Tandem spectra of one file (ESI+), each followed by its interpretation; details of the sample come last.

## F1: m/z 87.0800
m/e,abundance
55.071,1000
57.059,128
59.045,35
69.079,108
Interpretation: Best ion formula, uncertain: C5H11O+. This scan alone may not settle the call. Some main peaks are unassigned, so the spectrum may be mixed. Observed at 720 s.

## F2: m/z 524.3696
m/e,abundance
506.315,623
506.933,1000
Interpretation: Best ion formula, uncertain: C26H55NO7P+. Some main peaks are unassigned, so the spectrum may be mixed. Observed at 769 s.

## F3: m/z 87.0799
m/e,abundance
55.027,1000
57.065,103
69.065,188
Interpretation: Ion formula C5H11O+; adduct and structure open. This scan alone may not settle the call. Some main peaks are unassigned, so the spectrum may be mixed. Observed at 802 s.

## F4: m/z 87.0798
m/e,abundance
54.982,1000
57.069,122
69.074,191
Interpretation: Ion formula C5H11O+; adduct and structure open. This scan alone may not settle the call. Some main peaks are unassigned, so the spectrum may be mixed. Observed at 796 s.

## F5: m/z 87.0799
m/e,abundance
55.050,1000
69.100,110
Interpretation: Best ion formula, uncertain: C5H11O+. This scan alone may not settle the call. Some main peaks are unassigned, so the spectrum may be mixed. Observed at 785 s.

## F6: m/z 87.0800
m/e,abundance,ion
55.055,1000,C4H7+ (loss of CH4O)
57.055,121,
69.082,110,
Interpretation: C5H11O+; most likely C5H10O as [M+H]+. No structure assigned. This scan alone may not settle the call. Observed at 723 s.
Candidates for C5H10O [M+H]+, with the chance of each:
  Pentanal, CCCCC=O 0.06
  2-Pentanone, CCCC(C)=O 0.05
  Isovaleraldehyde, CC(C)CC=O 0.04
  none of these 0.85

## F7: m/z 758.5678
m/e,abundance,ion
443.302,36,
460.272,44,
470.923,58,
478.414,420,
479.437,135,
496.391,706,C29H55NO3P+
497.423,223,C30H57O5+
498.429,49,
502.394,1000,
503.380,340,
504.396,76,
519.312,205,C26H48O8P+
520.346,210,
521.317,134,
522.337,35,
575.548,251,C35H76O3P+
576.551,117,
630.070,76,
698.550,35,
Interpretation: Best ion formula, uncertain: C42H81NO8P+. This scan alone may not settle the call. Observed at 719 s.

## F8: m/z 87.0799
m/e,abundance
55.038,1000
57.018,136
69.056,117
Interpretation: Ion formula C5H11O+; adduct and structure open. This scan alone may not settle the call. Some main peaks are unassigned, so the spectrum may be mixed. Observed at 791 s.

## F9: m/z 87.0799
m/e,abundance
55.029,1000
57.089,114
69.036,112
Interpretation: Best ion formula, uncertain: C5H11O+. This scan alone may not settle the call. Some main peaks are unassigned, so the spectrum may be mixed. Observed at 788 s.

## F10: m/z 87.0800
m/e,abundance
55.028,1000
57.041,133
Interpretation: Best ion formula, uncertain: C5H11O+. This scan alone may not settle the call. Some main peaks are unassigned, so the spectrum may be mixed. Observed at 725 s.

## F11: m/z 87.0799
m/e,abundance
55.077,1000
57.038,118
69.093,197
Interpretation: Best ion formula, uncertain: C5H11O+. This scan alone may not settle the call. Some main peaks are unassigned, so the spectrum may be mixed. Observed at 803 s.

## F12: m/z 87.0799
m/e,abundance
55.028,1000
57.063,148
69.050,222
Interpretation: Best ion formula, uncertain: C5H11O+. This scan alone may not settle the call. Some main peaks are unassigned, so the spectrum may be mixed. Observed at 805 s.

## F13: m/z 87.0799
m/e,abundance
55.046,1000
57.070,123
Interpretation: Best ion formula, uncertain: C5H11O+. This scan alone may not settle the call. Some main peaks are unassigned, so the spectrum may be mixed. Observed at 731 s.

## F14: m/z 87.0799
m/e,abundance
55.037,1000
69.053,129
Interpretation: Best ion formula, uncertain: C5H11O+. This scan alone may not settle the call. Some main peaks are unassigned, so the spectrum may be mixed. Observed at 794 s.

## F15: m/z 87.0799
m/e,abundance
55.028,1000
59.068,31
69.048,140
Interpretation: Best ion formula, uncertain: C5H11O+. This scan alone may not settle the call. Some main peaks are unassigned, so the spectrum may be mixed. Observed at 722 s.

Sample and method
Source: Homo sapiens
Mass spectrometer: LTQ Orbitrap Velos (Thermo Scientific)
Study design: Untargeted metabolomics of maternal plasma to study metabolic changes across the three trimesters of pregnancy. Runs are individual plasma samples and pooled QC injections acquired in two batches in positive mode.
Run details: material: maternal plasma
Title: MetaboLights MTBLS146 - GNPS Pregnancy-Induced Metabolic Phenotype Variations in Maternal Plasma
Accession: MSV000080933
